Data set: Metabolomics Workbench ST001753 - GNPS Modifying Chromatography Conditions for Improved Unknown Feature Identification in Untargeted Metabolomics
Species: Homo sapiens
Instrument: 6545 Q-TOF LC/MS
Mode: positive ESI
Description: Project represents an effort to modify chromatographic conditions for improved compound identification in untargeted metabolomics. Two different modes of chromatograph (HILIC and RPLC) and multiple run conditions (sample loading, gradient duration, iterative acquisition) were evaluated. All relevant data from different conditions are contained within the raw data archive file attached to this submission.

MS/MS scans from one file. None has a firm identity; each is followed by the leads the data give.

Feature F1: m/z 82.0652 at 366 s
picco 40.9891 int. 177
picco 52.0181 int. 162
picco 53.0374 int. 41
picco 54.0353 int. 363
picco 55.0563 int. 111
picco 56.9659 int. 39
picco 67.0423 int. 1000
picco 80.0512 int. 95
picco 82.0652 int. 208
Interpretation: Ion C5H8N+, likely [M+H]+ of C5H7N; structure open. This scan alone may not settle the call.
Chance of each structure for C5H7N [M+H]+: 1-Methylpyrrole, Cn1cccc1 47%; 2-Methyl-1H-pyrrole, Cc1ccc[nH]1 8%; 3-Methyl-1H-pyrrole, Cc1cc[nH]c1 3%; none of these 42%
Peak formulas, by exact mass: 52.0181: C3H2N+ (C2H6 lost); 82.0652: C5H8N+ (precursor)

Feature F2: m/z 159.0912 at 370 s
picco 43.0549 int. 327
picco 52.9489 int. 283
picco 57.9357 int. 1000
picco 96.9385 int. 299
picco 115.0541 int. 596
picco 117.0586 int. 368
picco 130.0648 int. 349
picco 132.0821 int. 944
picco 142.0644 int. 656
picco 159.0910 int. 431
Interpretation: Ion formula probably C10H11N2+. Some main peaks are unassigned, so the spectrum may be mixed.

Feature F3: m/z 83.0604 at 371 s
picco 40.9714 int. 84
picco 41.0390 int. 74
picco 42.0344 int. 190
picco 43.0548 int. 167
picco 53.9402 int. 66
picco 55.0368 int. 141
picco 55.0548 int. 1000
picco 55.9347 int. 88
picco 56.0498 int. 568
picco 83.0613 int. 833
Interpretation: Ion C4H7N2+, likely [M+H]+ of C4H6N2; structure open.

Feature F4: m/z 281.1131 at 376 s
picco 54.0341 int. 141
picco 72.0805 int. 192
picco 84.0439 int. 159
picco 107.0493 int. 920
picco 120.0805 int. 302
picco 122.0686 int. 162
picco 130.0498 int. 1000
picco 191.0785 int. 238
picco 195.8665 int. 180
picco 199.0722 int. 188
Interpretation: Ion C13H17N2O5+, likely [M+H]+ of C13H16N2O5; structure open.
Chance of each structure: 3-hydroxyphenylacetoylglutamine, NC(=O)CCC(NC(=O)Cc1cccc(O)c1)C(=O)O as [M+H]+ 6%; (2,5-dioxopyrrolidin-1-yl) 3-(4-hydroxyphenyl)propanoate, O=C(CCc1ccc(O)cc1)ON1C(=O)CCC1=O as [M+NH4]+ 5%; NC(=O)CCC(NC(=O)Cc1ccc(O)cc1)C(=O)O as [M+H]+ (in silico) 4%; none of these 85%
Peak formulas, by exact mass: 54.0341: C3H4N+; 72.0805: C4H10N+; 84.0439: C4H6NO+ (C9H11NO4 lost); 107.0493: C7H7O+ (C6H10N2O4 lost); 120.0805: C8H10N+ (C5H7NO5 lost); 130.0498: C5H8NO3+ (C8H9NO2 lost)

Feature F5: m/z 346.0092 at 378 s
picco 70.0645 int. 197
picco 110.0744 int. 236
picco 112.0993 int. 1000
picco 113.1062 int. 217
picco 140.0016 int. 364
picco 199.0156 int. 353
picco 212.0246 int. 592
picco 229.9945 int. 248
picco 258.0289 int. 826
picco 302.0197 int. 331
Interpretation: Losses from the precursor: CO2 to 302.0197.

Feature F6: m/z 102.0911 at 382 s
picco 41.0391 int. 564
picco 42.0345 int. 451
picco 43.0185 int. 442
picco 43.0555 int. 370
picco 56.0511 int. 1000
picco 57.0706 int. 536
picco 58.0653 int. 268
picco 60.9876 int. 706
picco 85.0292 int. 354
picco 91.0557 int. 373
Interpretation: Ion formula probably C5H12NO+. The call may need more than this one scan. Some main peaks are unassigned, so the spectrum may be mixed.

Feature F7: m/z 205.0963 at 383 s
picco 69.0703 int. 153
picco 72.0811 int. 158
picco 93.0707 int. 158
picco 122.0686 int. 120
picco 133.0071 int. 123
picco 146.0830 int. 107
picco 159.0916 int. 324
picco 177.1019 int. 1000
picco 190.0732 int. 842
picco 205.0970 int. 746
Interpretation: Losses from the precursor: CO to 177.1019, CH2O2 to 159.0916. Low-mass fragments fit 159.0916 C10H11N2+, 72.0811 C4H10N+.

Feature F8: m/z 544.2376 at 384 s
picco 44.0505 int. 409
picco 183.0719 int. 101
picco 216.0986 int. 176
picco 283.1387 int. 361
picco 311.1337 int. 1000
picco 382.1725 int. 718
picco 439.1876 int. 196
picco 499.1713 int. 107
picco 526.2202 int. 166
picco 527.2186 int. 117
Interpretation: Ion formula probably C24H35N5NaO8+.
Peak formulas, by exact mass: 216.0986: C11H15NNaO2+

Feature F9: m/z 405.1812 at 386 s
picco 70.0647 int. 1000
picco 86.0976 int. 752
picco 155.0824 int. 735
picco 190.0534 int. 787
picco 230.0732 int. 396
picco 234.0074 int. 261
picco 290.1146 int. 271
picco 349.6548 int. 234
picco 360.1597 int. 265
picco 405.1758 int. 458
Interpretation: Losses from the precursor: CH3NO to 360.1597. Low-mass fragments fit 70.0647 C4H8N+.

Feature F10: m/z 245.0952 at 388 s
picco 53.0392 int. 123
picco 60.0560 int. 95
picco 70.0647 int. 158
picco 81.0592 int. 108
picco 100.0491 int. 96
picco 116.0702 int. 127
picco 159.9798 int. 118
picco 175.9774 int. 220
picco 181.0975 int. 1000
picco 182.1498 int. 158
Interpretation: Ion formula probably C10H17N2O3S+.
Peak formulas, by exact mass: 53.0392: C4H5+ (C6H12N2O3S lost); 70.0647: C4H8N+ (C6H9NO3S lost); 116.0702: C5H10NO2+ (C5H7NOS lost); 181.0975: C9H13N2O2+ (CH4OS lost)

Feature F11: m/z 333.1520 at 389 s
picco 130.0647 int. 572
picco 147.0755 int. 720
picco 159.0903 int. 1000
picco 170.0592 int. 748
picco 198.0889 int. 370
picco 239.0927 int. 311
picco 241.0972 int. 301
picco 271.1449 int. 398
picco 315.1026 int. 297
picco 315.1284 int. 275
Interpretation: Low-mass fragments fit 130.0647 C9H8N+.

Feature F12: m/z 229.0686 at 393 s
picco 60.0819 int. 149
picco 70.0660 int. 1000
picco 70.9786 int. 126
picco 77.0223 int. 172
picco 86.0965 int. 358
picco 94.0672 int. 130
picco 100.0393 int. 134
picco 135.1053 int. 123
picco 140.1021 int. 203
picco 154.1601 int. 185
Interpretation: Low-mass fragments fit 100.0393 C4H6NO2+.

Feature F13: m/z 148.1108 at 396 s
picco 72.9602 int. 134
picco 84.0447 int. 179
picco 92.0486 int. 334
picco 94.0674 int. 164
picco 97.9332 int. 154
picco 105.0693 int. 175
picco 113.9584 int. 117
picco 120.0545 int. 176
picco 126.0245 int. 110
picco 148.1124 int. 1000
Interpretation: Losses from the precursor: C4H8 to 92.0486. Low-mass fragments fit 105.0693 C8H9+.

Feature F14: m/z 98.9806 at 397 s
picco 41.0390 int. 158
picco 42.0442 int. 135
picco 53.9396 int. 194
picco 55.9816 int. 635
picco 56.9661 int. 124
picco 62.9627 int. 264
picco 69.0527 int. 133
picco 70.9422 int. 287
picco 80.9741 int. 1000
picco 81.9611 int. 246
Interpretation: Reads as inorganic or metal-containing ion.

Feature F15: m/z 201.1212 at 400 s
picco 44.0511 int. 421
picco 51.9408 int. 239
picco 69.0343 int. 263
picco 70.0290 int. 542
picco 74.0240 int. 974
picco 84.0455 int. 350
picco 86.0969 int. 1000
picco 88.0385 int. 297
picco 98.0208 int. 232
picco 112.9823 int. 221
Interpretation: Unassigned.

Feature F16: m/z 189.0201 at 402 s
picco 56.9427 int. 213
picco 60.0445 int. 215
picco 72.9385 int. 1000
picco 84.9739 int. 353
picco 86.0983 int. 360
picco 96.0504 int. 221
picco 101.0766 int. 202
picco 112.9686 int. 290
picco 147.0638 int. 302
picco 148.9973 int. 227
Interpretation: Unknown.

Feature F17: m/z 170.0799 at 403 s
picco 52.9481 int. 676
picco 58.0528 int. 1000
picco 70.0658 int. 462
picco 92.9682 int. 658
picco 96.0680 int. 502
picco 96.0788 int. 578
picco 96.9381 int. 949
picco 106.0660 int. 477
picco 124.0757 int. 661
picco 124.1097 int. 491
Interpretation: Losses from the precursor: C2H2O3 to 96.0788. Low-mass fragments fit 124.0757 C7H10NO+.

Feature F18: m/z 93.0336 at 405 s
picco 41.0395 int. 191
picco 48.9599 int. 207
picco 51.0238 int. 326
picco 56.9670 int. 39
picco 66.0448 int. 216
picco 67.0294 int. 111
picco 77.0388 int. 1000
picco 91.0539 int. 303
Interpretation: Losses from the precursor: C2H2O to 51.0238. Low-mass fragments fit 77.0388 C6H5+.

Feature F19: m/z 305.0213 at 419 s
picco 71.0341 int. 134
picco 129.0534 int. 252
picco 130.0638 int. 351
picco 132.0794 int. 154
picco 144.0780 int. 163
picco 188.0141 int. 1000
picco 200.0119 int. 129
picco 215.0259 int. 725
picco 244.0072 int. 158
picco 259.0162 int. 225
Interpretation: Losses from the precursor: CH2O2 to 259.0162.

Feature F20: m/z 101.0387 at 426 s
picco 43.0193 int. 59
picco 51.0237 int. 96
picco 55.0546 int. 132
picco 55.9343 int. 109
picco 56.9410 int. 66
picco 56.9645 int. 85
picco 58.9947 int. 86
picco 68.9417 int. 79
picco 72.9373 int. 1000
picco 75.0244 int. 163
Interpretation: No annotation.

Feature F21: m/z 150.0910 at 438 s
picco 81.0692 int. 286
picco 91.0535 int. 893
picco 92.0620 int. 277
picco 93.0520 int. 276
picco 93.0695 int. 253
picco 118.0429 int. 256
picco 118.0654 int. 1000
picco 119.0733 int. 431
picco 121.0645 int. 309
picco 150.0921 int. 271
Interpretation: Ion formula probably C9H12NO+.
Peak formulas, by exact mass: 81.0692: C6H9+ (C3H3NO lost); 91.0535: C7H7+ (C2H5NO lost); 92.0620: C7H8+•; 93.0695: C7H9+ (C2H3NO lost); 118.0654: C8H8N+ (CH4O lost); 119.0733: C8H9N+•; 121.0645: C8H9O+ (CH3N lost); 150.0921: C9H12NO+ (precursor)

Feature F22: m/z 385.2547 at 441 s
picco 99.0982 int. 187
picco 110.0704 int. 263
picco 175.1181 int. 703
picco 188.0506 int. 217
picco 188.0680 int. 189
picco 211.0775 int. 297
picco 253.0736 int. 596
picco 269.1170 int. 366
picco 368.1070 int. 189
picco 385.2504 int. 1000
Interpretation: Unassigned.

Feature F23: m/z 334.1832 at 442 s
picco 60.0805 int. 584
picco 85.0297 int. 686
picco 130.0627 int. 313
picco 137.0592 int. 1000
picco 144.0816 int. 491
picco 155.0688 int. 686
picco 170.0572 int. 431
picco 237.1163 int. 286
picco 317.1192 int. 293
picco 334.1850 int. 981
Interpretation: Low-mass fragments fit 60.0805 C3H10N+.

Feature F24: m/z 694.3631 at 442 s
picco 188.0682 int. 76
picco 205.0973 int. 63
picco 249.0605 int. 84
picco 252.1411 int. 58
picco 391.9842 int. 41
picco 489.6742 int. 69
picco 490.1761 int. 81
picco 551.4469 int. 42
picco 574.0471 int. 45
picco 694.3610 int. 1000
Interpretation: Not annotated.

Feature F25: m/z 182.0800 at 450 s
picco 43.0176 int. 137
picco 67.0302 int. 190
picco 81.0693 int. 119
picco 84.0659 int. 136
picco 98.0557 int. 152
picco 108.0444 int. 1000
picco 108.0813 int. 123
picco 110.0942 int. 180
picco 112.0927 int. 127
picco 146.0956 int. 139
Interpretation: Low-mass fragments fit 108.0444 C6H6NO+, 81.0693 C6H9+, 43.0176 C2H3O+.

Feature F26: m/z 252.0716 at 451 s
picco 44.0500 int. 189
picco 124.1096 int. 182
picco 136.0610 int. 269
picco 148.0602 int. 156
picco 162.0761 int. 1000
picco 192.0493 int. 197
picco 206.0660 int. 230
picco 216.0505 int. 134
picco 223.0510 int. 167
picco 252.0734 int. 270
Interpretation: Ion formula probably C8H14NO8+.
Peak formulas, by exact mass: 44.0500: C2H6N+; 136.0610: C4H10NO4+ (C4H4O4 lost); 148.0602: C5H10NO4+ (C3H4O4 lost); 162.0761: C6H12NO4+ (C2H2O4 lost); 192.0493: C6H10NO6+ (C2H4O2 lost); 206.0660: C7H12NO6+ (CH2O2 lost); 216.0505: C8H10NO6+ (2 H2O lost); 252.0734: C8H14NO8+ (precursor)

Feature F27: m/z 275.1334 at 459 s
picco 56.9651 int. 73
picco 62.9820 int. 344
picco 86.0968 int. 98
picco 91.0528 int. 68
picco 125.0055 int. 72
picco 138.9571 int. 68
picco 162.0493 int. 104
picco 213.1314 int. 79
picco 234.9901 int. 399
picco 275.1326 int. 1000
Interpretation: Unknown.

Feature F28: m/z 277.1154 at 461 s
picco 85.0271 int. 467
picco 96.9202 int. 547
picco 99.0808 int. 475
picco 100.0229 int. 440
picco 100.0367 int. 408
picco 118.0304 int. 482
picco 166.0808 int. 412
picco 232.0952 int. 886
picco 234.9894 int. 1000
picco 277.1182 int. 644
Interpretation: No annotation.

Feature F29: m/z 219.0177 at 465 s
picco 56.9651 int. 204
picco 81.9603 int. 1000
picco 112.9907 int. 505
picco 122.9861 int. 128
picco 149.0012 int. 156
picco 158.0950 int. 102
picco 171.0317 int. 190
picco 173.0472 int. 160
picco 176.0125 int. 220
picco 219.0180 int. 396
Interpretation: Reads as calcium adduct ion (CaC7H10NO3Na+).

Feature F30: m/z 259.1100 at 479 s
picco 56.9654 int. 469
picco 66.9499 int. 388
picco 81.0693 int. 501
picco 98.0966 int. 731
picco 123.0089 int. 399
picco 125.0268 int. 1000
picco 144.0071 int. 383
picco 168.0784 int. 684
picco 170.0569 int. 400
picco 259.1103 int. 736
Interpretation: Low-mass fragments fit 98.0966 C6H12N+, 81.0693 C6H9+.
